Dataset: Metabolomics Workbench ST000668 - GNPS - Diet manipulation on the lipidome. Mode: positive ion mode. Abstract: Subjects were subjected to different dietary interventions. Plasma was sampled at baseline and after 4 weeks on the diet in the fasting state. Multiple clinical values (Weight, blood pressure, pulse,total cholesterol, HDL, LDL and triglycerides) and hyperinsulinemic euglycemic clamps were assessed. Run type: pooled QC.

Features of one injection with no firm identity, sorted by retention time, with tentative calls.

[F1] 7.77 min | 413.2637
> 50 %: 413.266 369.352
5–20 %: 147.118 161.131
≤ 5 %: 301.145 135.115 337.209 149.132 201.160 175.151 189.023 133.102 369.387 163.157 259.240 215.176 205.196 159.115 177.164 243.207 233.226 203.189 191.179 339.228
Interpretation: C24H38NaO4+; most likely C24H38O4 as [M+Na]+. No structure assigned.

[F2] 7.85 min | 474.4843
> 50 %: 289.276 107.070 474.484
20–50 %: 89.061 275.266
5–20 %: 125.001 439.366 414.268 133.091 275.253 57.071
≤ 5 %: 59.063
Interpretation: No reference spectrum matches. Formula: undetermined. By mass alone: 107.070 C4H11O3+, 89.061 C4H9O2+. Commonly read as 89.061 (polyethylene glycol unit), though other structures fit.

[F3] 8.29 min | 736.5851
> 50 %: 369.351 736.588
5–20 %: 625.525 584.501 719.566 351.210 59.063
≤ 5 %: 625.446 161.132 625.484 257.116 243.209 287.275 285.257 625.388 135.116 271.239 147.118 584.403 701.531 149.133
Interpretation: Tentative composition C47H78NO5+.
Assigned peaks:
m/z 351.210 C27H27+
m/z 369.351 C27H45+
m/z 584.501 C38H66NO3+
m/z 625.525 C44H67NO+•
m/z 719.566 C47H75O5+ (NH3 lost)
m/z 736.588 C47H78NO5+ precursor

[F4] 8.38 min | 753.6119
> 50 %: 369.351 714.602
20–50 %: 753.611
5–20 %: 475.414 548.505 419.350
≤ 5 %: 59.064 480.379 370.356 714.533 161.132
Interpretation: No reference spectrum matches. Candidate ion formulas, none certain: C47H81N2O5+ 0.13.

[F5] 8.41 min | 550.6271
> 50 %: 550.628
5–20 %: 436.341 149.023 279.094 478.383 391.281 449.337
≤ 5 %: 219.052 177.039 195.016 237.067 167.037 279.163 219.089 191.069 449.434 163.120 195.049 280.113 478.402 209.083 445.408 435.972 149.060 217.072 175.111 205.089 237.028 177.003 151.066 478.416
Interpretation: Tentative composition C38H80N+.

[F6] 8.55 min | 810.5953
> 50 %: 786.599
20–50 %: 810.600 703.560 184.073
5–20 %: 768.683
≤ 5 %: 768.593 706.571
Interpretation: Tentative composition C46H85NO8P+.

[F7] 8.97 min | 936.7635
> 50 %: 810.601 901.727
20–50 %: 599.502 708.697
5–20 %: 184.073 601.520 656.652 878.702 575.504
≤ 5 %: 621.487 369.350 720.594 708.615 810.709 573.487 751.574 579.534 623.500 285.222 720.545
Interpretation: Tentative composition C59H102NO7+. This scan alone may not settle the call.
Assigned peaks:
m/z 184.073 C9H12O4+•
m/z 369.350 C27H45+
m/z 575.504 C37H67O4+
m/z 599.502 C39H67O4+
m/z 601.520 C39H69O4+
m/z 621.487 C41H65O4+
m/z 656.652 C41H86NO4+
m/z 708.697 C49H90NO+
m/z 720.594 C47H78NO4+
m/z 901.727 C59H97O6+ (H2O + NH3 lost)

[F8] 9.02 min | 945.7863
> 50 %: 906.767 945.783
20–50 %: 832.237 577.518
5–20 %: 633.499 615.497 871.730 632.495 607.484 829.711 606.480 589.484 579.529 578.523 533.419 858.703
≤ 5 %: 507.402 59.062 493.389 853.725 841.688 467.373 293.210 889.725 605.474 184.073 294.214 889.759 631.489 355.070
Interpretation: Tentative composition C60H106NaO6+.

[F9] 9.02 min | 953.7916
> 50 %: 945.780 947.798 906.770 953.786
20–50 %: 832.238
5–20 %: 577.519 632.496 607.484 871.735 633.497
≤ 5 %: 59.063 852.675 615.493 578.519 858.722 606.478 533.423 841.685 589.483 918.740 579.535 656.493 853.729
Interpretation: Tentative composition C59H105N2O7+. This ion alone may not settle the call. Much of the strong signal is not assigned to this ion.

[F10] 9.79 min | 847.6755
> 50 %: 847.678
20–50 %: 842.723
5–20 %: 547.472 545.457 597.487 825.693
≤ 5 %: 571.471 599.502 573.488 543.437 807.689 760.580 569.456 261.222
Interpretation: Tentative composition C53H92NaO6+. Class: Glycerolipids.

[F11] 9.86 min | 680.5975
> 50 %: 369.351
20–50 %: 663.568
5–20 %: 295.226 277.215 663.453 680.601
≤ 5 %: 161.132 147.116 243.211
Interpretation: [M+NH4]+ of C45H74O3; a weak lead is CCCc1oc(CCCCCCCCC(=O)OC2CCC3(C)C(=CCC4C3CCC3(C)C(C(C)CCCC(C)C)CCC43)C2)c(C)c1C or something close to it. Class: Steroids and steroid derivatives.
Assigned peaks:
m/z 277.215 C18H29O2+
m/z 295.226 C18H31O3+
m/z 369.351 C27H45+
m/z 663.568 C45H75O3+ (NH3 lost)
m/z 680.601 C45H78NO3+ precursor
Possible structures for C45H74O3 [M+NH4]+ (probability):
CCCCCc1oc(CCCCCCC(=O)OC2CCC3(C)C(=CCC4C3CCC3(C)C(C(C)CCCC(C)C)CCC43)C2)c(C)c1C: 14%
CCCc1oc(CCCCCCCCC(=O)OC2CCC3(C)C(=CCC4C3CCC3(C)C(C(C)CCCC(C)C)CCC43)C2)c(C)c1C: 10%
other: 76%

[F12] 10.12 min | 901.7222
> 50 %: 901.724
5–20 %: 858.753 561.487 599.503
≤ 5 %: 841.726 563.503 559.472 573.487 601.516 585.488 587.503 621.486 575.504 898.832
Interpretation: Tentative composition C57H98NaO6+.

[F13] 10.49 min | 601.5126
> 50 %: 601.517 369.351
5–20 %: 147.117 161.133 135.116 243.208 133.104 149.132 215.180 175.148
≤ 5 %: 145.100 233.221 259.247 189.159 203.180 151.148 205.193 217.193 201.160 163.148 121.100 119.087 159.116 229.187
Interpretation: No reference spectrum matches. Formula: undetermined. By mass alone: 161.133 C12H17+, 149.132 C11H17+, 147.117 C11H15+.

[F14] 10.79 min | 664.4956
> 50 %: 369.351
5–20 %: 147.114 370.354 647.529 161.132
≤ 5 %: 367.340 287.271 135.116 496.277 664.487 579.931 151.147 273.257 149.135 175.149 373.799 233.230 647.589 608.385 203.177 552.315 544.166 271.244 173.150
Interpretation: Tentative composition C39H70NO5S+.
Assigned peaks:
m/z 135.116 C10H15+
m/z 161.132 C12H17+
m/z 367.340 C24H47S+
m/z 369.351 C27H45+

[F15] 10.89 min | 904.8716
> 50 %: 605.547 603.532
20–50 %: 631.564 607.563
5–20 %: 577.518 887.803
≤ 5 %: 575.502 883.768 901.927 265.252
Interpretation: Tentative composition C58H114NO5+. This ion alone may not settle the call.
Assigned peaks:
m/z 577.518 C37H69O4+
m/z 605.547 C39H73O4+
m/z 607.563 C39H75O4+

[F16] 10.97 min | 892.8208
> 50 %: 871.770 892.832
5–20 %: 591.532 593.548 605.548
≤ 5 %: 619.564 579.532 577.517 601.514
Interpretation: Tentative composition C56H108NO6+. The selected precursor is its M+2 isotope peak.
